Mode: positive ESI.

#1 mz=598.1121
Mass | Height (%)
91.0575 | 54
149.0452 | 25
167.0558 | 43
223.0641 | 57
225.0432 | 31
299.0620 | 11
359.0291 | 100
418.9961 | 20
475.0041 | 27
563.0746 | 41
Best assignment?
Reads as siloxane background ion. Estimated probability 0.95. Eluted at 713 s.

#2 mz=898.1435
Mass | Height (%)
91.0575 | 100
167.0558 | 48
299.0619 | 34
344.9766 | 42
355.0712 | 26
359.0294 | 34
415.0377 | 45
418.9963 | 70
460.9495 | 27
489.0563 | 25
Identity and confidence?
Reads as siloxane background ion. Estimated probability 0.95. Eluted at 715 s.

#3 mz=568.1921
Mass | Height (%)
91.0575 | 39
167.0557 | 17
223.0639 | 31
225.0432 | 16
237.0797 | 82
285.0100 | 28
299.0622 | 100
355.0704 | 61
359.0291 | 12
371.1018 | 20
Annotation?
Reads as siloxane background ion. Estimated probability 0.95. Eluted at 715 s.

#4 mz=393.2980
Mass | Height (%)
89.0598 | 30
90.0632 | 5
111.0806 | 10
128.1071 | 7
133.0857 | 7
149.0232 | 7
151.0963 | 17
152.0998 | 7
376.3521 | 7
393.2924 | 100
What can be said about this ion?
By mass alone: 128.1071 C7H14NO+, 111.0806 C7H11O+, 89.0598 C4H9O2+. Often a marker: 89.0598 (polyethylene glycol unit); isomers are possible. Eluted at 721 s.

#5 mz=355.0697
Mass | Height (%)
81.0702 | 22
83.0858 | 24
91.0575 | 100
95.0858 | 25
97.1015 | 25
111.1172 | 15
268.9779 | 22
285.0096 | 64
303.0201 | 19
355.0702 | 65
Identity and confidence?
By mass alone: 111.1172 C8H15+, 97.1015 C7H13+, 95.0858 C7H11+, 83.0858 C6H11+, 81.0702 C6H9+. Eluted at 723 s.

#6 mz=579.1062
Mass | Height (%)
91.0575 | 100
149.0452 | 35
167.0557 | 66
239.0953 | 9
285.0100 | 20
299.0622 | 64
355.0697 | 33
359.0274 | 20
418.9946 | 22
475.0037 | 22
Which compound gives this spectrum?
Reads as siloxane background ion. Estimated probability 0.95. Eluted at 725 s.

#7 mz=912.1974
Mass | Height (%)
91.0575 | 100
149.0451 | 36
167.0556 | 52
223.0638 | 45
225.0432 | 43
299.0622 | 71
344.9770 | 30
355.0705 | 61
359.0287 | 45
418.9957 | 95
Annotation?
Reads as siloxane background ion. Estimated probability 0.95. Eluted at 736 s.

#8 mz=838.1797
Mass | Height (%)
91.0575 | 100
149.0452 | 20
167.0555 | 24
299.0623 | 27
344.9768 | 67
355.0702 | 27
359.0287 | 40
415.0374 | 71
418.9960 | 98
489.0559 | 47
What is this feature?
Reads as siloxane background ion. Estimated probability 0.95. Eluted at 737 s.

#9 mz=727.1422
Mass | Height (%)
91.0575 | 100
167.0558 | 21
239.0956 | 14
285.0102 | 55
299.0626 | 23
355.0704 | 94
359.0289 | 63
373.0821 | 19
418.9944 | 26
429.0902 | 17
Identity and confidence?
Reads as siloxane background ion. Estimated probability 0.95. Eluted at 744 s.

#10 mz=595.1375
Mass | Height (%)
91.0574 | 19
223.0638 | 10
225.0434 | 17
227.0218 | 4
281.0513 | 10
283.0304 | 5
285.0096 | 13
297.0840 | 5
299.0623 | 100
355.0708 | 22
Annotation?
Reads as siloxane background ion. Estimated probability 0.95. Eluted at 751 s.

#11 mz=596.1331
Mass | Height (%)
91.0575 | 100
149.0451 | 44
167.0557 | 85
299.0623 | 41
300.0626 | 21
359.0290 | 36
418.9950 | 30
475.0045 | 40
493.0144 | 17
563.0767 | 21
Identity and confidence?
Reads as siloxane background ion. Estimated probability 0.95. Eluted at 752 s.

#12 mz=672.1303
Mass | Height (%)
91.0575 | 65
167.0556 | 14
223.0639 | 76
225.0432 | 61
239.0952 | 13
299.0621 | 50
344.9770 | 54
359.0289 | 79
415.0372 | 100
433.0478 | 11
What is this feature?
Reads as siloxane background ion. Estimated probability 0.95. Eluted at 752 s.

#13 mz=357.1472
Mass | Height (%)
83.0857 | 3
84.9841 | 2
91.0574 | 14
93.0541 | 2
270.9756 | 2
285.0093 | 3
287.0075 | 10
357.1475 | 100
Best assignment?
By mass alone: 93.0541 C3H9O3+, 83.0857 C6H11+. Eluted at 755 s.

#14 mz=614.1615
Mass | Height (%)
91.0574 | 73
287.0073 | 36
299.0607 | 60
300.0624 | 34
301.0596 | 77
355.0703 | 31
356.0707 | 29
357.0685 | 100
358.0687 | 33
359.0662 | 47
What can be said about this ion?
Reads as siloxane background ion. A better scan would help confirm this. Estimated probability 0.93. Eluted at 756 s.

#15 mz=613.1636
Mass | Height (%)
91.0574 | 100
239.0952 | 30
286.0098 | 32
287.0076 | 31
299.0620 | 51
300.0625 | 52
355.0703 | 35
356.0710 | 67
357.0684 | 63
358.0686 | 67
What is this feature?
No annotation. Eluted at 756 s.

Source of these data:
Source given for the study: environmental samples
Mass spectrometer: Q Exactive
Study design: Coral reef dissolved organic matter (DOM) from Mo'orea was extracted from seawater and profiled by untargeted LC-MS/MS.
Setting: coral reef, Mo'orea
Material: seawater DOM (PPL extract)
Method: Q Exactive LC-MS/MS, PPL extract
Title: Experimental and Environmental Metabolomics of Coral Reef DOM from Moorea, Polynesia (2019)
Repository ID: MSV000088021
